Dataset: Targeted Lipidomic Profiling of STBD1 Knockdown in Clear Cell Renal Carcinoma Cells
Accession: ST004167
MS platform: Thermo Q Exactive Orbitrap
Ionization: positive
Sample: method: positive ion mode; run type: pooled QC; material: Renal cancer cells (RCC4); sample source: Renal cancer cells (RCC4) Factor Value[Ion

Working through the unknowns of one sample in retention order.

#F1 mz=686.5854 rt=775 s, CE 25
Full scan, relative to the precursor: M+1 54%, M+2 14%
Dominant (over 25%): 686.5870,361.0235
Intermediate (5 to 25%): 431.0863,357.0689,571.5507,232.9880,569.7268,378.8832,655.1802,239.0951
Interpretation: Composition C42H81KNO3+; not identified further. This ion alone may not settle the call.

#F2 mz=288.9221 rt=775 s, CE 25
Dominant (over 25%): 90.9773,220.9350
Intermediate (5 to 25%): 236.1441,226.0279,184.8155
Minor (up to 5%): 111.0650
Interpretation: Reads as inorganic or metal-containing ion. Confidence 0.65.

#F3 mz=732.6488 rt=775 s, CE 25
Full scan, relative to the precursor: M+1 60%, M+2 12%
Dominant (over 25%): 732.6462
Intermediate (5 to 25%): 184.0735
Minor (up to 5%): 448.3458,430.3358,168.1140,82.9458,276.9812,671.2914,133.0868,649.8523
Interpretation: Low-mass fragments fit 168.1140 C8H14N3O+, 133.0868 C6H13O3+. Formula: undetermined. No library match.

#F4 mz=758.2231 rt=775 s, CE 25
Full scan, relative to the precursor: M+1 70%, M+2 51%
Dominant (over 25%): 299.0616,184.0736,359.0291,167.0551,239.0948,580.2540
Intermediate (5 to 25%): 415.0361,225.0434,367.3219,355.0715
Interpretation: Reads as siloxane background ion. Confidence 0.95.

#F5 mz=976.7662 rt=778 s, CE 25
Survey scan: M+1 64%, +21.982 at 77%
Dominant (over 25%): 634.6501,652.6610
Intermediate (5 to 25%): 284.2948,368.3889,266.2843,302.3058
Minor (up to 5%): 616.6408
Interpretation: Composition C54H106NO13+; not identified further.

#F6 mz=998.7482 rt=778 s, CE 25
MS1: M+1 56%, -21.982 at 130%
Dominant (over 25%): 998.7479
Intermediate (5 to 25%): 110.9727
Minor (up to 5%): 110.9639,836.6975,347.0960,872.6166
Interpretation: Composition C54H105NNaO13+; not identified further. This ion alone may not settle the call.

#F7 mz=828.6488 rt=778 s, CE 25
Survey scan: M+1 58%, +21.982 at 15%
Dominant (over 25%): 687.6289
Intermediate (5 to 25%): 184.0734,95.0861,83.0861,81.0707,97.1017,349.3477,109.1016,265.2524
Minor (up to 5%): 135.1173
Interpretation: Composition C47H91NO8P+; not identified further.

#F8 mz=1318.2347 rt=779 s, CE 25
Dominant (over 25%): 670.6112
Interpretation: Tentative composition C84H162N2NaO6+. This ion alone may not settle the call. Some main peaks are unassigned, so the spectrum may be mixed.

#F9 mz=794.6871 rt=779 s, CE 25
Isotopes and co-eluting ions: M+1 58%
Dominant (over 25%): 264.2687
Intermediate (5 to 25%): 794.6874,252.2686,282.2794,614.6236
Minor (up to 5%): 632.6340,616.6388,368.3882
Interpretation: Composition C48H92NO7+; not identified further.

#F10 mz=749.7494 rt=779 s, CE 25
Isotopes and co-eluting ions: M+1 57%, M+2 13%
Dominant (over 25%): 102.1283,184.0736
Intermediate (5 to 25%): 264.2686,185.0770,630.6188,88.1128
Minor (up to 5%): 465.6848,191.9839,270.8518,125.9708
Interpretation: Low-mass fragments fit 102.1283 C6H16N+, 88.1128 C5H14N+. Formula: undetermined. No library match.

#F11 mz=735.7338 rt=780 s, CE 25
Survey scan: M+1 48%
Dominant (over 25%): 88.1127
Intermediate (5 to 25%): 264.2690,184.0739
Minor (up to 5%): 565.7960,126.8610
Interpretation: Candidate ion formulas, none certain: C47H95N2O3+ (score 0.59, explains 69%). Top candidate: [M+H]+ of C47H94N2O3. Assuming C47H95N2O3+: fragments: 264.2690 C18H34N+, 88.1127 C5H14N+. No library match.

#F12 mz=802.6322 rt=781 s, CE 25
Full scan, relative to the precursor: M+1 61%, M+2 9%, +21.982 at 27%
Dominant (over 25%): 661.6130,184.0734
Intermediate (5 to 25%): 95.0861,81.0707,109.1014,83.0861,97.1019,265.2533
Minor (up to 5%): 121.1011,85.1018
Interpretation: Composition C45H89NO8P+; not identified further.

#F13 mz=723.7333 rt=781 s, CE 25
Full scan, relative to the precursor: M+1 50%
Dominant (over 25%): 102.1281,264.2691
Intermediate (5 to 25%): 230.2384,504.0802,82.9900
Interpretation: Candidate ion formulas, none certain: C46H95N2O3+ (score 0.78, explains 62%). Top candidate: [M+H]+ of C46H94N2O3. Assuming C46H95N2O3+: fragments: 264.2691 C18H34N+, 102.1281 C6H16N+. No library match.

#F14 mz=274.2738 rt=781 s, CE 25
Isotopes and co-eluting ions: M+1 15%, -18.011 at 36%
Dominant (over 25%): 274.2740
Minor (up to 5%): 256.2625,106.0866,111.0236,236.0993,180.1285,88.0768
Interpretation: Composition C16H36NO2+; not identified further.

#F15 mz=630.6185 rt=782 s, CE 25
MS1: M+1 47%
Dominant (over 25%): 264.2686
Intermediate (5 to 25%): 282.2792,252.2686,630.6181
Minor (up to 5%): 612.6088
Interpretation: Composition C42H80NO2+; not identified further.

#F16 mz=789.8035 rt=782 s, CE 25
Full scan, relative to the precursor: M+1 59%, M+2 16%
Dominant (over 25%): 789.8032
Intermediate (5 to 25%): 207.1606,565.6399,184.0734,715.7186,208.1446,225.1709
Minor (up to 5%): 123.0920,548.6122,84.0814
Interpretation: Low-mass fragments fit 123.0920 C7H11N2+, 84.0814 C5H10N+. Possible markers: 84.0814 (lysine or pipecolate immonium). Formula: undetermined. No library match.

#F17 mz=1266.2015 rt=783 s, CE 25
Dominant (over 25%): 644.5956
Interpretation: Composition C80H158N2NaO6+; not identified further. This ion alone may not settle the call. Some main peaks are unassigned, so the spectrum may be mixed.

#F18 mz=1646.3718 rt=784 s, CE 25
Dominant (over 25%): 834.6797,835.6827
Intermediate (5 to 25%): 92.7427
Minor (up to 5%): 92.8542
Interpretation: Composition C96H186N2NaO16+; not identified further. This ion alone may not settle the call. Some main peaks are unassigned, so the spectrum may be mixed.

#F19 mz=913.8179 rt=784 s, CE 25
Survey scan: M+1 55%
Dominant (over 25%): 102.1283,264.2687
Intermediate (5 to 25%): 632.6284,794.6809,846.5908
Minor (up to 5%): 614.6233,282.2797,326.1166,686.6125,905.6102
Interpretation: C54H109N2O8+; most likely C54H105NO8 as [M+NH4]+. No structure assigned. Confidence 0.75.
Fragment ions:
m/z 102.1283 C6H16N+

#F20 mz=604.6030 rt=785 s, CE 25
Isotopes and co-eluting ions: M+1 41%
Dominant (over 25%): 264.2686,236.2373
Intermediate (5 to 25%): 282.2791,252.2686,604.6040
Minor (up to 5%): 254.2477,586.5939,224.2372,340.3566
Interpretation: Composition C40H78NO2+; not identified further.

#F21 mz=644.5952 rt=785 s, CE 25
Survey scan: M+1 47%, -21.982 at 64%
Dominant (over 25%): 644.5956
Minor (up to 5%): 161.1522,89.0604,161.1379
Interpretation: Composition C40H79NNaO3+; not identified further. This ion alone may not settle the call.

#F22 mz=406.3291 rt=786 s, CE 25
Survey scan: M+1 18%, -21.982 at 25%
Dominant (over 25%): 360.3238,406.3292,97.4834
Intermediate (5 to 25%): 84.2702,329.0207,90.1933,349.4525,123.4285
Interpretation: Tentative composition C23H45NNaO3+. A better scan would help confirm this.

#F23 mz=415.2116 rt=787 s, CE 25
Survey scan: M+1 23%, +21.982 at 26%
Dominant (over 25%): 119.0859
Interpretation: Tentative composition C24H31O6+. Confidence 0.59.
Fragment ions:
m/z 119.0859 C9H11+
Ranked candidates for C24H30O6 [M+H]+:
Dimethyldibenzylidene sorbitol, Cc1ccc(C2OC3COC(c4ccc(C)c(C)c4)OC3C(C(O)CO)O2)cc1C 28%
CCc1ccc(C2OC3COC(c4ccc(CC)cc4)OC3C(C(O)CO)O2)cc1 5%
other 67%

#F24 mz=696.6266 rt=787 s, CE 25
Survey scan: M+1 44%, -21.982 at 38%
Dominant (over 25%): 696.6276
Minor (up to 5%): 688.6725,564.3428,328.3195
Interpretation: Composition C44H83NNaO3+; not identified further. This ion alone may not settle the call.

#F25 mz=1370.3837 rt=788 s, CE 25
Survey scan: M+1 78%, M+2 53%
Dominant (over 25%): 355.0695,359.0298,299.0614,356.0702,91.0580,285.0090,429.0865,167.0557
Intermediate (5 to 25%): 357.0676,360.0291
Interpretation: Reads as siloxane background ion. Confidence 0.95.

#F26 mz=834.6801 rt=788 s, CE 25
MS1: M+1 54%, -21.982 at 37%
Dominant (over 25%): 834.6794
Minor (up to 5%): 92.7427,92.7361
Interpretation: Composition C48H93NNaO8+; not identified further. This ion alone may not settle the call.

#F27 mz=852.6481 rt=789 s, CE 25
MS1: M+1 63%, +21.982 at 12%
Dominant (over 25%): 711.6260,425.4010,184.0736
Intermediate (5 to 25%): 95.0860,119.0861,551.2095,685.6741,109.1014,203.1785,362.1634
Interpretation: Composition C49H91NO8P+; not identified further.

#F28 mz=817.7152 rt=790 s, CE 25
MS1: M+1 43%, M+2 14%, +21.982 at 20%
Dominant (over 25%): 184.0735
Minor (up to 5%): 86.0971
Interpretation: C47H98N2O6P+; most likely C47H97N2O6P as [M+H]+. No structure assigned. Class: Sphingolipids. Confidence 0.89.
Fragment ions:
m/z 184.0735 C5H15NO4P+
m/z 86.0971 C5H12N+

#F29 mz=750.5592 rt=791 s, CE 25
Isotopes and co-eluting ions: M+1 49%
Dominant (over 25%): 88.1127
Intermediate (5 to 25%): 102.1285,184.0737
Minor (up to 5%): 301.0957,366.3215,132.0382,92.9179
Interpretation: Low-mass fragments fit 102.1285 C6H16N+, 88.1127 C5H14N+. Formula: undetermined. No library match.

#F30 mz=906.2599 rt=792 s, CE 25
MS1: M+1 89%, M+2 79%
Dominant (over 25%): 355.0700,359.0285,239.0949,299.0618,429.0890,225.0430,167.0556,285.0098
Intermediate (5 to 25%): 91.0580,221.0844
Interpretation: Reads as siloxane background ion. Confidence 0.95.

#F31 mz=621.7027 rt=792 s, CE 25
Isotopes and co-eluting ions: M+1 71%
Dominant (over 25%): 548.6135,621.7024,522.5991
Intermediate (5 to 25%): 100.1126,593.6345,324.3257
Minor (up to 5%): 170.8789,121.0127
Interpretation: C42H89N2+; most likely C42H88N2 as [M+H]+. No structure assigned. Class: Organonitrogen compounds. Confidence 0.74.
Fragment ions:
m/z 621.7024 precursor
m/z 548.6135 C38H78N+ (C4H11N lost)
m/z 522.5991 C36H76N+ (C6H13N lost)
m/z 100.1126 C6H14N+

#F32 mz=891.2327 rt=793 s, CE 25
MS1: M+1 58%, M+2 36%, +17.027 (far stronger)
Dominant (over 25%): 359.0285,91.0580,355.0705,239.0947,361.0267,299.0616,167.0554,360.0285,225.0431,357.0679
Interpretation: Reads as siloxane background ion. Confidence 0.95.

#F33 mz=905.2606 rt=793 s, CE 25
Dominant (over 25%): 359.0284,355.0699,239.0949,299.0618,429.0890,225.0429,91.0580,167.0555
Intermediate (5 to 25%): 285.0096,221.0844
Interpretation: Reads as siloxane background ion. Confidence 0.95.

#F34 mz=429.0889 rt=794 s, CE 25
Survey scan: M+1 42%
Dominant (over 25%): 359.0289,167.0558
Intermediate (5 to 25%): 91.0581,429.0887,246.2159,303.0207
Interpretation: Reads as siloxane background ion. A better scan would help confirm this. Confidence 0.93.
